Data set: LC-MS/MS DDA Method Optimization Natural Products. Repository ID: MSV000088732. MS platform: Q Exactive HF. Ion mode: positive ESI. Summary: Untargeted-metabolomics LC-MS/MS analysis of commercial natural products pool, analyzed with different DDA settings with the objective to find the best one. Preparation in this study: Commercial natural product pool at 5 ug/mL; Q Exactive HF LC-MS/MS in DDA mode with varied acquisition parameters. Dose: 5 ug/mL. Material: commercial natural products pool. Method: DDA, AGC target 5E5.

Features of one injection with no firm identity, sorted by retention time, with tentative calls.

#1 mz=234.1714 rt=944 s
(161.0822, 100%) "C8H9N4+ loss of C4H11N"
(137.0823, 74%) "C6H9N4+ loss of C6H11N"
(178.1089, 36%) "C8H12N5+ loss of C4H8"
(227.0223, 25%)
(57.0706, 24%) "C4H9+"
(95.0608, 18%) "C5H7N2+"
(211.0275, 15%)
(179.0930, 14%)
(120.0560, 10%) "C6H6N3+"
(96.0562, 6%) "C4H6N3+"
Call: Likely formula C12H19N5 ([M+H]+, ion C12H20N5+). (p = 0.75)

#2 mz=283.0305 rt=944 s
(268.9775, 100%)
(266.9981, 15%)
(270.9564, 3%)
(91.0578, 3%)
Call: Likely inorganic or metal-containing ion. (p = 0.80)

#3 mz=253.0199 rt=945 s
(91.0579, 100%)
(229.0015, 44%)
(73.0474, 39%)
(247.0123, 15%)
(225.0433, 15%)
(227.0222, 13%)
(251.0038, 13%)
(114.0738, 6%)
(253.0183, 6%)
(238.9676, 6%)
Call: Probably not a sample metabolite as such: iron adduct ion, FeC7H17O4S+. (p = 0.92)

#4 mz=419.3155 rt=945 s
(71.0862, 100%) "C5H11+"
(149.0234, 89%) "C8H5O3+"
(57.0706, 52%) "C4H9+"
(85.1018, 50%) "C6H13+"
(167.0343, 3%)
Call: Likely formula C26H42O4 ([M+H]+, ion C26H43O4+). (p = 0.98).
Possible structures for C26H42O4 [M+H]+ (probability): 0.30 Diisononyl phthalate, CC(C)CCCCCCOC(=O)c1ccccc1C(=O)OCCCCCCC(C)C | 0.05 Bis(3,5,5-trimethylhexyl) phthalate, CC(CCOC(=O)c1ccccc1C(=O)OCCC(C)CC(C)(C)C)CC(C)(C)C | 0.03 bis(2,4-dimethylheptyl) benzene-1,2-dicarboxylate, CCCC(C)CC(C)COC(=O)c1ccccc1C(=O)OCC(C)CC(C)CCC | 0.62 other

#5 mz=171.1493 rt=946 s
(89.0714, 100%) "C3H9N2O+ loss of C6H10"
(72.0450, 87%) "C3H6NO+ loss of C6H13N"
(171.1492, 84%) "C9H19N2O+ precursor"
(83.0861, 26%) "C6H11+ loss of C3H8N2O"
(91.0579, 17%)
(130.0683, 15%)
(55.0549, 10%) "C4H7+"
(114.0738, 5%)
(73.0475, 4%)
(69.0704, 3%)
Call: Likely formula C9H18N2O ([M+H]+, ion C9H19N2O+). (p = 0.89).
Possible structures for C9H18N2O [M+H]+ (probability): 0.15 3-Cyclohexyl-1,1-dimethylurea, CN(C)C(=O)NC1CCCCC1 | 0.85 other

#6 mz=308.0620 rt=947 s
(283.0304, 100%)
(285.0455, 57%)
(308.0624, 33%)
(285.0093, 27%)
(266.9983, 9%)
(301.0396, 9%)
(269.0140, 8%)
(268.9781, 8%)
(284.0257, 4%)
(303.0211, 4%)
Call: Likely metal adduct ion. (p = 0.62)

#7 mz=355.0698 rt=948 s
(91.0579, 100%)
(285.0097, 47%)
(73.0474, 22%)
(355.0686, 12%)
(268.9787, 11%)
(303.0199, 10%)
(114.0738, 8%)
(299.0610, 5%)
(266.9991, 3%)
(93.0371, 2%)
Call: Likely siloxane background ion. (p = 0.95)

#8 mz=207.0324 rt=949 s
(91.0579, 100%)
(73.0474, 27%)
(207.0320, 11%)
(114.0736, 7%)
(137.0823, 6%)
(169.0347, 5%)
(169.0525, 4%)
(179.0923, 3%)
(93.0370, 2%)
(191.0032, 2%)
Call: Likely metal adduct ion. (p = 0.89)

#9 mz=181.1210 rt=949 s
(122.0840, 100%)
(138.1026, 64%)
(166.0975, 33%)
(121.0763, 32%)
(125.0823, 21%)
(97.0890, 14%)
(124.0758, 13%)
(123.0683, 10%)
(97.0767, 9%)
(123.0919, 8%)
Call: By mass alone: 166.0975 C8H12N3O+, 138.1026 C7H12N3+, 125.0823 C5H9N4+, 124.0758 C7H10NO+, 123.0919 C7H11N2+, 121.0763 C7H9N2+. No formula scored well. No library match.

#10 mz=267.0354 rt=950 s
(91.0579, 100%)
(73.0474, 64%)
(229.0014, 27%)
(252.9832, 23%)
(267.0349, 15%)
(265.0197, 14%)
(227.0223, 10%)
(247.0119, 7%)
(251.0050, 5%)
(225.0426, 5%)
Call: Likely metal adduct ion. A better scan would help confirm this. (p = 0.95)

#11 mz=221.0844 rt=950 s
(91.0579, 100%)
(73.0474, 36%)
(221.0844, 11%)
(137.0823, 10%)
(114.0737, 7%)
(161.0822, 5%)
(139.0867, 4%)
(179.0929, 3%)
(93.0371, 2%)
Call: Likely metal adduct ion. (p = 0.97)

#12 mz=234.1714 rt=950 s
(161.0822, 100%) "C8H9N4+ loss of C4H11N"
(137.0822, 75%) "C6H9N4+ loss of C6H11N"
(178.1087, 36%) "C8H12N5+ loss of C4H8"
(57.0706, 27%) "C4H9+"
(227.0223, 26%)
(95.0608, 18%) "C5H7N2+"
(211.0274, 15%)
(179.0927, 14%)
(120.0558, 9%) "C6H6N3+"
(96.0559, 7%) "C4H6N3+"
Call: Likely formula C12H19N5 ([M+H]+, ion C12H20N5+). (p = 0.75)

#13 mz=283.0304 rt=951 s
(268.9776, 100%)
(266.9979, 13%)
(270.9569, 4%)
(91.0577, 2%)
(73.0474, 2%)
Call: Likely inorganic or metal-containing ion. (p = 0.80)

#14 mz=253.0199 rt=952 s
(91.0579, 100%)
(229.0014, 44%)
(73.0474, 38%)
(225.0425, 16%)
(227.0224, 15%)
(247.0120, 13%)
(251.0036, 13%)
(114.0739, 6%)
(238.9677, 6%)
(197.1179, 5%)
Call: Probably not a sample metabolite as such: iron adduct ion, FeC7H17O4S+. (p = 0.92)

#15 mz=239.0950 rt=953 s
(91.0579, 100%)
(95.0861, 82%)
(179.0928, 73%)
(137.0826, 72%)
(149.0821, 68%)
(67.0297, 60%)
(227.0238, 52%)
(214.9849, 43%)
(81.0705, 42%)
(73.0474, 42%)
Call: By mass alone: 149.0821 C7H9N4+, 137.0826 C6H9N4+, 95.0861 C7H11+, 81.0705 C6H9+. No formula scored well. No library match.

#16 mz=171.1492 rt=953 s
(89.0714, 100%) "C3H9N2O+ loss of C6H10"
(72.0450, 93%) "C3H6NO+ loss of C6H13N"
(171.1491, 83%) "C9H19N2O+ precursor"
(83.0860, 27%) "C6H11+ loss of C3H8N2O"
(91.0578, 17%)
(130.0683, 16%)
(55.0549, 11%) "C4H7+"
(73.0475, 5%)
(114.0737, 4%)
(69.0704, 2%)
Call: Likely formula C9H18N2O ([M+H]+, ion C9H19N2O+). (p = 0.88).
Possible structures for C9H18N2O [M+H]+ (probability): 0.15 3-Cyclohexyl-1,1-dimethylurea, CN(C)C(=O)NC1CCCCC1 | 0.85 other

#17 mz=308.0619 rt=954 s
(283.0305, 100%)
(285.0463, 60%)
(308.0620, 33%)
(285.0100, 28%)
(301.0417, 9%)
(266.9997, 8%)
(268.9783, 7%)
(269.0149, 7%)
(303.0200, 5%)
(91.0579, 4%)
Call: Likely metal adduct ion. (p = 0.62)

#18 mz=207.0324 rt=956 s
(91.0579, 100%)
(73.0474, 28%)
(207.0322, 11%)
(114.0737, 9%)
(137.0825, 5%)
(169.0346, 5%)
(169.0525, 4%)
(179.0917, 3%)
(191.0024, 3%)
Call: Likely metal adduct ion. (p = 0.89)

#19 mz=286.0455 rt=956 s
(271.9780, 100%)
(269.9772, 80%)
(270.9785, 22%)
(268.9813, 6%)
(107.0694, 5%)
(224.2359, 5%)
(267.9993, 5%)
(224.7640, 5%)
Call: Likely inorganic or metal-containing ion. A better scan would help confirm this. (p = 0.78)

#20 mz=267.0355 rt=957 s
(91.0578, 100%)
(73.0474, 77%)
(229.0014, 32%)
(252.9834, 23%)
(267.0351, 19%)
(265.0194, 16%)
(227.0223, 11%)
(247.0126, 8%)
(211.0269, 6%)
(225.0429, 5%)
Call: Likely metal adduct ion. A better scan would help confirm this. (p = 0.95)

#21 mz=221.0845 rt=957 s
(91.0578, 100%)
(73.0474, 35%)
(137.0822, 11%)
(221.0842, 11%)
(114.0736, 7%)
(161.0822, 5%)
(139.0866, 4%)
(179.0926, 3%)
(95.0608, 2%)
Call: Likely metal adduct ion. (p = 0.97)

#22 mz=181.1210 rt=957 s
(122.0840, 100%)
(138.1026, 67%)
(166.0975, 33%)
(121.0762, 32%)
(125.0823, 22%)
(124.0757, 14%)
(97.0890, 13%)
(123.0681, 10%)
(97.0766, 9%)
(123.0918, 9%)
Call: By mass alone: 166.0975 C8H12N3O+, 138.1026 C7H12N3+, 125.0823 C5H9N4+, 124.0757 C7H10NO+, 123.0918 C7H11N2+, 121.0762 C7H9N2+. No formula scored well. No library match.

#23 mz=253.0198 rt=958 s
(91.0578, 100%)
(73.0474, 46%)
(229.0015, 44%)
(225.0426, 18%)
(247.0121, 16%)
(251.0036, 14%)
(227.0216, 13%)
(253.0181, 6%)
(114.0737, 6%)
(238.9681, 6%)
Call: Probably not a sample metabolite as such: iron adduct ion, FeC7H17O4S+. (p = 0.92)

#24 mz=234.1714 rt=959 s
(161.0821, 100%) "C8H9N4+ loss of C4H11N"
(137.0821, 83%) "C6H9N4+ loss of C6H11N"
(227.0219, 81%)
(211.0271, 50%)
(178.1086, 38%) "C8H12N5+ loss of C4H8"
(57.0705, 27%) "C4H9+"
(95.0610, 16%) "C5H7N2+"
(179.0927, 16%)
(193.0509, 11%)
(219.1376, 9%)
Call: Likely formula C12H19N5 ([M+H]+, ion C12H20N5+). (p = 0.74)

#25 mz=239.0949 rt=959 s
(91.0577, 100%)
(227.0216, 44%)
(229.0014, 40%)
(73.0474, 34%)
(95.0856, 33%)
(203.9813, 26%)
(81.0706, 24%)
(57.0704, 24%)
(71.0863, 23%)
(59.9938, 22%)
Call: By mass alone: 95.0856 C7H11+, 57.0704 C4H9+. No formula scored well. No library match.

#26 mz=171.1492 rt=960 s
(89.0714, 100%) "C3H9N2O+ loss of C6H10"
(72.0450, 91%) "C3H6NO+ loss of C6H13N"
(171.1492, 84%) "C9H19N2O+ precursor"
(83.0861, 25%) "C6H11+ loss of C3H8N2O"
(130.0684, 11%)
(55.0549, 11%) "C4H7+"
(91.0578, 10%)
(73.0475, 3%)
(69.0705, 3%)
(114.0738, 3%)
Call: Likely formula C9H18N2O ([M+H]+, ion C9H19N2O+). (p = 0.89).
Possible structures for C9H18N2O [M+H]+ (probability): 0.15 3-Cyclohexyl-1,1-dimethylurea, CN(C)C(=O)NC1CCCCC1 | 0.85 other
